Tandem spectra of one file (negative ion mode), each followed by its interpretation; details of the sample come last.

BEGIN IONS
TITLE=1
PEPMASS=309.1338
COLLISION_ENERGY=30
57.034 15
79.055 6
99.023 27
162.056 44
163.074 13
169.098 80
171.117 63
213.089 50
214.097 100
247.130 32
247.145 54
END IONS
Precursor loses C6H10O4 to 163.074. Fragments with one fitting formula: 57.034 C3H5O-. Elutes at 2.7 min.

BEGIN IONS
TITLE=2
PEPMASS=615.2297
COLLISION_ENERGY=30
284.949 4
358.992 46 C12H7O13-
376.998 9 C12H9O14-
555.272 30
555.302 6
615.231 100 precursor
END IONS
Best ion formula, uncertain: C28H39O15-. Confidence 0.51. Elutes at 2.8 min.

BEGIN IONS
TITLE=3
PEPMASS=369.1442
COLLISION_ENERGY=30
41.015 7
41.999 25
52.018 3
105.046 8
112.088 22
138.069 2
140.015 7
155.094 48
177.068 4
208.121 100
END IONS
Candidate ion formulas, none certain: C20H21N2O5- (100% of fragment height); C14H26ClN2O7- (100% of fragment height). Elutes at 2.8 min.

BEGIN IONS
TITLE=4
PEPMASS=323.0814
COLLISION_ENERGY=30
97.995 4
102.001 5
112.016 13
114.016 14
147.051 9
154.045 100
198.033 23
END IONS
Candidate ion formulas, none certain: C13H15N4O4S- (100% of fragment height). Top candidate: [M-H]- of C13H16N4O4S. Under C13H15N4O4S-: fragment formulas: 198.033 C7H8N3O2S-, 154.045 C6H8N3S-, 112.016 C3H2N3O2-, 102.001 C3H4NOS-. Elutes at 2.8 min.

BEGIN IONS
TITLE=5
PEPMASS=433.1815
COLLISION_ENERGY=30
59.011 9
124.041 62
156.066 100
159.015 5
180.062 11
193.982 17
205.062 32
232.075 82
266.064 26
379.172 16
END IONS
Candidate ion formulas, none certain: C18H29N2O10- (94% of fragment height). Elutes at 2.8 min.

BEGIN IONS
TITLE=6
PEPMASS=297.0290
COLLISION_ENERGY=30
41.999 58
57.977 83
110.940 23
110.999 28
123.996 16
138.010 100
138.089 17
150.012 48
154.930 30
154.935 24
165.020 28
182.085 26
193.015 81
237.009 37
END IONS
Candidate ion formulas, none certain: C10H9N4O5S- (75% of fragment height). Precursor loses C2H4O2 to 237.009. Elutes at 2.8 min.

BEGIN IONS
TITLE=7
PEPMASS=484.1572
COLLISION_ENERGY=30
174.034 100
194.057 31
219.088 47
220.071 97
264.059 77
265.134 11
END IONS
Candidate ion formulas, none certain: C23H31ClNO6S- (100% of fragment height). Elutes at 2.9 min.

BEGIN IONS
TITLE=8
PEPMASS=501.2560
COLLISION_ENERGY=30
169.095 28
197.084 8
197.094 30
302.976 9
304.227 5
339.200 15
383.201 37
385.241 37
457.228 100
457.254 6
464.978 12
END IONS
Candidate ion formulas, none certain: C22H37N4O9- (87% of fragment height). Precursor loses C6H10O5 to 339.200. Elutes at 2.9 min.

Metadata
Instrument: ABI Sciex 6600 TripleTOF
Study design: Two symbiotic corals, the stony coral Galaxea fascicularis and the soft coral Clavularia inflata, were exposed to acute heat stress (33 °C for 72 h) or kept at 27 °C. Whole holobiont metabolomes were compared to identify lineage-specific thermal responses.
Sample: run type: pooled QC; method: HILIC, negative mode; sample source: holobiont; chromatography: HILIC; ACQUITY UPLC BEH Amide (100 x 2.1mm,1.7um); material: Holobiont
Project: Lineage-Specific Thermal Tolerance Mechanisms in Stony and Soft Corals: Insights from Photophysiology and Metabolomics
